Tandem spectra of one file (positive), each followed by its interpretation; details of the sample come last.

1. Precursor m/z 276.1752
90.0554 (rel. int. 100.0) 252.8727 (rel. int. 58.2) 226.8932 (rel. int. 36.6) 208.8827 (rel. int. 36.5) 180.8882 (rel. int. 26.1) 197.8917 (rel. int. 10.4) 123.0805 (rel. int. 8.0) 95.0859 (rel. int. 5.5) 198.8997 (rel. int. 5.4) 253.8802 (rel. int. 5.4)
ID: Tentative composition C20H22N+. This spectrum alone may not be enough to confirm it. Much of the strong signal is not assigned to this ion. Elutes at 2.0 min.

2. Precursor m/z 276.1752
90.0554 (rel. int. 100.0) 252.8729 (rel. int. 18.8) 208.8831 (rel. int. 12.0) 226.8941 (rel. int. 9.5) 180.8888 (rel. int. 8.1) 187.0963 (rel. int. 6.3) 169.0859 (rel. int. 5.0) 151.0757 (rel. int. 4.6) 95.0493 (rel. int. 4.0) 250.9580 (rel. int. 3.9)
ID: Tentative composition C20H22N+. This spectrum alone may not be enough to confirm it. Much of the strong signal is not assigned to this ion. Elutes at 2.0 min.

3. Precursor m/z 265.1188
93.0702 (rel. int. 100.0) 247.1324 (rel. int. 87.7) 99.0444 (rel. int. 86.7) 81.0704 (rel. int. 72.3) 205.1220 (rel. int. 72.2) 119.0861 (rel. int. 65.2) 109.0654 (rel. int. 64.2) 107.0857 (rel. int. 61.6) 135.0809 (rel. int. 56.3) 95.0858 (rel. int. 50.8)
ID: [M+H]+ of C13H16N2O4, probably Phenylacetylglutamine, NC(=O)CCC(NC(=O)Cc1ccccc1)C(=O)O. Likely class: Carboxylic acids and derivatives. This scan alone may not settle the call. Elutes at 2.0 min.
Peak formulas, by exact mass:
  135.0809: C9H11O+
  119.0861: C9H11+
  109.0654: C7H9O+
  107.0857: C8H11+
  99.0444: C5H7O2+
  95.0858: C7H11+
  93.0702: C7H9+ (*Cc1ccccc1)
  81.0704: C6H9+
Chance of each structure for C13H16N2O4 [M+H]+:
  0.74 Phenylacetylglutamine, NC(=O)CCC(NC(=O)Cc1ccccc1)C(=O)O
  0.26 none of these

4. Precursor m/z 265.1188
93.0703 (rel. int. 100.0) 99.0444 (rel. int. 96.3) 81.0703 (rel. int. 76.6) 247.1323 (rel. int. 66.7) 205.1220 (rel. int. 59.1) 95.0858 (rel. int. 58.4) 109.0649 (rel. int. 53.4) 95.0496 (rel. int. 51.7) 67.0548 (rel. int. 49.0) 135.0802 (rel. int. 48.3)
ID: [M+H]+ of C13H16N2O4, probably Phenylacetylglutamine, NC(=O)CCC(NC(=O)Cc1ccccc1)C(=O)O. Likely class: Carboxylic acids and derivatives. This scan alone may not settle the call. Elutes at 2.1 min.
Peak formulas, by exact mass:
  135.0802: C9H11O+
  109.0649: C7H9O+
  99.0444: C5H7O2+
  95.0858: C7H11+
  95.0496: C6H7O+
  93.0703: C7H9+ (*Cc1ccccc1)
  81.0703: C6H9+
  67.0548: C5H7+
Chance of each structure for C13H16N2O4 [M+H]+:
  0.74 Phenylacetylglutamine, NC(=O)CCC(NC(=O)Cc1ccccc1)C(=O)O
  0.26 none of these

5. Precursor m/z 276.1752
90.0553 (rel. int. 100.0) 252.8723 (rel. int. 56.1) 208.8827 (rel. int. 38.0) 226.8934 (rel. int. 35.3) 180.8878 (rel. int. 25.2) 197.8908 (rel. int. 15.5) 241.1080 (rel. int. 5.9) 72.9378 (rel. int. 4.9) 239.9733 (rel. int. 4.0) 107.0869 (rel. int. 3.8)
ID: Tentative composition C20H22N+. This spectrum alone may not be enough to confirm it. Much of the strong signal is not assigned to this ion. Elutes at 2.0 min.

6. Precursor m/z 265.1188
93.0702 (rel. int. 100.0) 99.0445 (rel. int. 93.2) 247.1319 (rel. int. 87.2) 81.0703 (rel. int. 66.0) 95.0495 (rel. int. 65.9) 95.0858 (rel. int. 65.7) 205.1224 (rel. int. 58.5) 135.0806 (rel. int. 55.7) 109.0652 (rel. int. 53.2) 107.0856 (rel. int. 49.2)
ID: [M+H]+ of C13H16N2O4, probably Phenylacetylglutamine, NC(=O)CCC(NC(=O)Cc1ccccc1)C(=O)O. Likely class: Carboxylic acids and derivatives. This scan alone may not settle the call. Elutes at 2.0 min.
Peak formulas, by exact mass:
  135.0806: C9H11O+
  109.0652: C7H9O+
  107.0856: C8H11+
  99.0445: C5H7O2+
  95.0858: C7H11+
  95.0495: C6H7O+
  93.0702: C7H9+ (*Cc1ccccc1)
  81.0703: C6H9+
Chance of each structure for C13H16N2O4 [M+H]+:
  0.73 Phenylacetylglutamine, NC(=O)CCC(NC(=O)Cc1ccccc1)C(=O)O
  0.27 none of these

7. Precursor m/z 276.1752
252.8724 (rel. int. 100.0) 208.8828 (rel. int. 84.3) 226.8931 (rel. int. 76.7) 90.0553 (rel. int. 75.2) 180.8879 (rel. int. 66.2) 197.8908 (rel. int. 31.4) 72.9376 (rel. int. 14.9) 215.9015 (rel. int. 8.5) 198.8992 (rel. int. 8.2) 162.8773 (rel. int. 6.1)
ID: Tentative composition C20H22N+. This spectrum alone may not be enough to confirm it. Much of the strong signal is not assigned to this ion. Elutes at 2.0 min.

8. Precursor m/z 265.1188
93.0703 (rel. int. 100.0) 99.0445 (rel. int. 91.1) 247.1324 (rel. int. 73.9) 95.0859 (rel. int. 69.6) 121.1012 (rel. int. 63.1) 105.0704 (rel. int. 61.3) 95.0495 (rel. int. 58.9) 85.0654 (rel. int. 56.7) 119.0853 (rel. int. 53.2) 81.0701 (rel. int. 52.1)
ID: [M+H]+ of C13H16N2O4, probably Phenylacetylglutamine, NC(=O)CCC(NC(=O)Cc1ccccc1)C(=O)O. Likely class: Carboxylic acids and derivatives. This scan alone may not settle the call. Elutes at 2.0 min.
Peak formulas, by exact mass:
  119.0853: C9H11+
  105.0704: C8H9+
  99.0445: C5H7O2+
  95.0859: C7H11+
  95.0495: C6H7O+
  93.0703: C7H9+ (*Cc1ccccc1)
  85.0654: C5H9O+
  81.0701: C6H9+
Chance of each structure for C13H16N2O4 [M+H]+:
  0.73 Phenylacetylglutamine, NC(=O)CCC(NC(=O)Cc1ccccc1)C(=O)O
  0.27 none of these

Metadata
Source given for the study: chemicals
Instrument: Q Exactive Plus
Setting: Metal surface
Time: 10080 min
Material: hydroxybupropion
Dose: 0.1 uM
Project: Swabbing Project Massive Documents data
